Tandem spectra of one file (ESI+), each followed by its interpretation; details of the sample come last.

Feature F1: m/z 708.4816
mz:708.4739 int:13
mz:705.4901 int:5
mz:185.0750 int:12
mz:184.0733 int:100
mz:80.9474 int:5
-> Ion C36H71NO10P+, likely [M+H]+ of C36H70NO10P; structure open. Likely class: Glycerophospholipids. Retention 8.9 min.
Fragment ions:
- 184.0733 C5H15NO4P+

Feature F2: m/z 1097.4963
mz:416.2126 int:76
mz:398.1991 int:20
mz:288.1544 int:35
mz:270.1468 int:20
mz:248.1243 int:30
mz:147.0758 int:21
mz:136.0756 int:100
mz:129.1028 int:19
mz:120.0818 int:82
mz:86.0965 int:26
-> By mass alone: 129.1028 C6H13N2O+, 86.0965 C5H12N+. Commonly read as 86.0965 (leucine or isoleucine immonium), though other structures fit. Retention 6.3 min.

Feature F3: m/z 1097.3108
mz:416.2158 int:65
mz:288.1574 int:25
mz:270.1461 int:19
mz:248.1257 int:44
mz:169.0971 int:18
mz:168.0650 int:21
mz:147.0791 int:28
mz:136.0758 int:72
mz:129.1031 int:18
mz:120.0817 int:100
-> By mass alone: 136.0758 C8H10NO+, 129.1031 C6H13N2O+, 120.0817 C8H10N+. Commonly read as 136.0758 (tyrosine immonium), 120.0817 (phenylalanine immonium), though other structures fit. Retention 6.3 min.

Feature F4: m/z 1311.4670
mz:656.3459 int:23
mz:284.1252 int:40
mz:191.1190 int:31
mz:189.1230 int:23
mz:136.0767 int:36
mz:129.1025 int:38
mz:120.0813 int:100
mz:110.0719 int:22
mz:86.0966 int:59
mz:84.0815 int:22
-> By mass alone: 129.1025 C6H13N2O+, 120.0813 C8H10N+, 86.0966 C5H12N+, 84.0815 C5H10N+. Commonly read as 120.0813 (phenylalanine immonium), 86.0966 (leucine or isoleucine immonium), 84.0815 (lysine or pipecolate immonium), though other structures fit. Retention 5.6 min.

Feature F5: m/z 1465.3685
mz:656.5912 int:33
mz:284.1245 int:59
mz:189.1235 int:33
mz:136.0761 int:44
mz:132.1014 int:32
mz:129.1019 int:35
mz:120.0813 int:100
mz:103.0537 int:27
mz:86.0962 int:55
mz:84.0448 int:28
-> By mass alone: 136.0761 C8H10NO+, 120.0813 C8H10N+, 86.0962 C5H12N+, 84.0448 C4H6NO+. Commonly read as 136.0761 (tyrosine immonium), 120.0813 (phenylalanine immonium), 86.0962 (leucine or isoleucine immonium), though other structures fit. Retention 5.9 min.

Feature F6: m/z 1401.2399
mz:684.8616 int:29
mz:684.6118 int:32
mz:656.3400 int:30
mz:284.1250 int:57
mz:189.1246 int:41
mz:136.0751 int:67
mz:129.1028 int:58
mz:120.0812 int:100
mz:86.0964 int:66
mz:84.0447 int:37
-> By mass alone: 129.1028 C6H13N2O+, 120.0812 C8H10N+, 86.0964 C5H12N+, 84.0447 C4H6NO+. Commonly read as 120.0812 (phenylalanine immonium), 86.0964 (leucine or isoleucine immonium), 84.0447 (glutamate or glutamine fragment), though other structures fit. Retention 5.8 min.

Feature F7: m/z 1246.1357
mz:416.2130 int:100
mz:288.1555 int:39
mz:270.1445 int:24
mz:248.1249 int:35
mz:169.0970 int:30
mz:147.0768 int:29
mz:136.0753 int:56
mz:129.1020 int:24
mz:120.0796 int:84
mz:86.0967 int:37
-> By mass alone: 147.0768 C5H11N2O3+, 86.0967 C5H12N+. Commonly read as 86.0967 (leucine or isoleucine immonium), though other structures fit. Retention 6.2 min.

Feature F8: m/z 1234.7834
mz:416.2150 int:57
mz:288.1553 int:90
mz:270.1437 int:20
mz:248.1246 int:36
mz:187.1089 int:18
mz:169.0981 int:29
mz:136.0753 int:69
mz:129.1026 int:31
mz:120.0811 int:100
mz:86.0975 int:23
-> By mass alone: 129.1026 C6H13N2O+, 120.0811 C8H10N+. Commonly read as 120.0811 (phenylalanine immonium), though other structures fit. Retention 6.2 min.

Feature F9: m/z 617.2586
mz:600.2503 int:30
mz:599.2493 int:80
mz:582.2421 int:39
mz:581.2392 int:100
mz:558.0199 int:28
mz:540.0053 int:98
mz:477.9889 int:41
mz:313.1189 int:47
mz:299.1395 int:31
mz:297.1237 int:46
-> Ion formula probably C33H37N4O8+. Retention 5.6 min.

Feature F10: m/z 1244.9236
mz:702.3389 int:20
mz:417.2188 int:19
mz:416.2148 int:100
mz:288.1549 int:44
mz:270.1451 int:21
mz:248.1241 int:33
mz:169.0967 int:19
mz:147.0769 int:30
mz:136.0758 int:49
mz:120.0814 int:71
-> By mass alone: 147.0769 C5H11N2O3+, 136.0758 C8H10NO+, 120.0814 C8H10N+. Commonly read as 136.0758 (tyrosine immonium), 120.0814 (phenylalanine immonium), though other structures fit. Retention 6.3 min.

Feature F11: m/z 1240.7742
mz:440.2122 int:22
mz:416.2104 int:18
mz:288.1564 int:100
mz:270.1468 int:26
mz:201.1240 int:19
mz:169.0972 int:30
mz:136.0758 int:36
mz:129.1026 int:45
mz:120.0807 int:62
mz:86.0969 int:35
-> By mass alone: 136.0758 C8H10NO+, 129.1026 C6H13N2O+, 120.0807 C8H10N+, 86.0969 C5H12N+. Commonly read as 136.0758 (tyrosine immonium), 120.0807 (phenylalanine immonium), 86.0969 (leucine or isoleucine immonium), though other structures fit. Retention 6.0 min.

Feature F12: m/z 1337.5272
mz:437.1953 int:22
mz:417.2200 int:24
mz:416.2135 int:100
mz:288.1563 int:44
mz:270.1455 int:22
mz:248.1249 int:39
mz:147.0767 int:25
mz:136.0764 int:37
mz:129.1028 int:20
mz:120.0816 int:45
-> By mass alone: 147.0767 C5H11N2O3+, 136.0764 C8H10NO+, 129.1028 C6H13N2O+, 120.0816 C8H10N+. Commonly read as 136.0764 (tyrosine immonium), 120.0816 (phenylalanine immonium), though other structures fit. Retention 6.3 min.

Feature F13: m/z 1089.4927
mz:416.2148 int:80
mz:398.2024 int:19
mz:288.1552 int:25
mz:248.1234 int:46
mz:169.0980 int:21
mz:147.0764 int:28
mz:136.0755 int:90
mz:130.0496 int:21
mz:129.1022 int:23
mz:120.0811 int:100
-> By mass alone: 169.0980 C8H13N2O2+, 147.0764 C5H11N2O3+, 130.0496 C5H8NO3+, 120.0811 C8H10N+. Commonly read as 120.0811 (phenylalanine immonium), though other structures fit. Retention 6.3 min.

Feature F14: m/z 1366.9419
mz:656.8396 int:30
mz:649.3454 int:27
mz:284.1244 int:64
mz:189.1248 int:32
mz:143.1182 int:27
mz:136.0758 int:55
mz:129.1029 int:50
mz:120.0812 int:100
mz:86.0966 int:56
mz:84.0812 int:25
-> By mass alone: 143.1182 C7H15N2O+, 136.0758 C8H10NO+, 129.1029 C6H13N2O+, 120.0812 C8H10N+, 86.0966 C5H12N+, 84.0812 C5H10N+. Commonly read as 136.0758 (tyrosine immonium), 120.0812 (phenylalanine immonium), 86.0966 (leucine or isoleucine immonium), though other structures fit. Retention 5.9 min.

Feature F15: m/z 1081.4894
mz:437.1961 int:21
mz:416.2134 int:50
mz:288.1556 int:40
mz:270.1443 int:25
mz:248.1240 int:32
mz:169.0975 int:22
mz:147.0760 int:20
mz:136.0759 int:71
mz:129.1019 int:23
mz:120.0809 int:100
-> By mass alone: 169.0975 C8H13N2O2+, 136.0759 C8H10NO+, 120.0809 C8H10N+. Commonly read as 136.0759 (tyrosine immonium), 120.0809 (phenylalanine immonium), though other structures fit. Retention 6.3 min.

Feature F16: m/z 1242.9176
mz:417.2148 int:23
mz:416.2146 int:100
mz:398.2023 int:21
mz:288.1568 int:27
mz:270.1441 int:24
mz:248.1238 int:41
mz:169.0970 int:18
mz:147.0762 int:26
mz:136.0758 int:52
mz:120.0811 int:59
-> By mass alone: 147.0762 C5H11N2O3+, 136.0758 C8H10NO+, 120.0811 C8H10N+. Commonly read as 136.0758 (tyrosine immonium), 120.0811 (phenylalanine immonium), though other structures fit. Retention 6.3 min.

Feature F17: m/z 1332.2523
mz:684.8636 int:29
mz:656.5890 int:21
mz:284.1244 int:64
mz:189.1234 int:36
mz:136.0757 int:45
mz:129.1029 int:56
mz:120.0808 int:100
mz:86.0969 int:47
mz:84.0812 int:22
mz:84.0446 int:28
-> By mass alone: 136.0757 C8H10NO+, 129.1029 C6H13N2O+, 120.0808 C8H10N+, 86.0969 C5H12N+, 84.0812 C5H10N+, 84.0446 C4H6NO+. Commonly read as 136.0757 (tyrosine immonium), 120.0808 (phenylalanine immonium), 86.0969 (leucine or isoleucine immonium), though other structures fit. Retention 5.5 min.

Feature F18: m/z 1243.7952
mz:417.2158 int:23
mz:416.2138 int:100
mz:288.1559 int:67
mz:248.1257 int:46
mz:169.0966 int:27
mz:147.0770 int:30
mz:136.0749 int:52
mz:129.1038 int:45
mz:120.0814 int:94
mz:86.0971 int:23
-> By mass alone: 147.0770 C5H11N2O3+, 120.0814 C8H10N+, 86.0971 C5H12N+. Commonly read as 120.0814 (phenylalanine immonium), 86.0971 (leucine or isoleucine immonium), though other structures fit. Retention 6.2 min.

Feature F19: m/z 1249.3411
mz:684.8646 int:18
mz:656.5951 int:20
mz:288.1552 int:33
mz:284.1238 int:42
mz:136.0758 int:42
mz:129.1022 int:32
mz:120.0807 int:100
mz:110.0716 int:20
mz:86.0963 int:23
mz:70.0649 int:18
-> By mass alone: 136.0758 C8H10NO+, 129.1022 C6H13N2O+, 120.0807 C8H10N+, 110.0716 C5H8N3+, 86.0963 C5H12N+, 70.0649 C4H8N+. Commonly read as 136.0758 (tyrosine immonium), 120.0807 (phenylalanine immonium), 110.0716 (histidine immonium), though other structures fit. Retention 6.0 min.

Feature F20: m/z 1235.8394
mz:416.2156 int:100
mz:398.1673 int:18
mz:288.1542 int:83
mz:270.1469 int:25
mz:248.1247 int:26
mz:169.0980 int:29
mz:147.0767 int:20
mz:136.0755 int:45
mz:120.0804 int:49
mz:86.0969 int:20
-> By mass alone: 169.0980 C8H13N2O2+, 147.0767 C5H11N2O3+, 120.0804 C8H10N+, 86.0969 C5H12N+. Commonly read as 120.0804 (phenylalanine immonium), 86.0969 (leucine or isoleucine immonium), though other structures fit. Retention 6.4 min.

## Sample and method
Organism or sample type: Homo sapiens
MS platform: maXis
Preparation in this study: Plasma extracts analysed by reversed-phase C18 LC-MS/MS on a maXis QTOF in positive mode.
This injection: method: C18 reversed phase, positive mode, maXis QTOF; material: blood plasma
Dataset: ONR - Human-Plasma - QTOF
Repository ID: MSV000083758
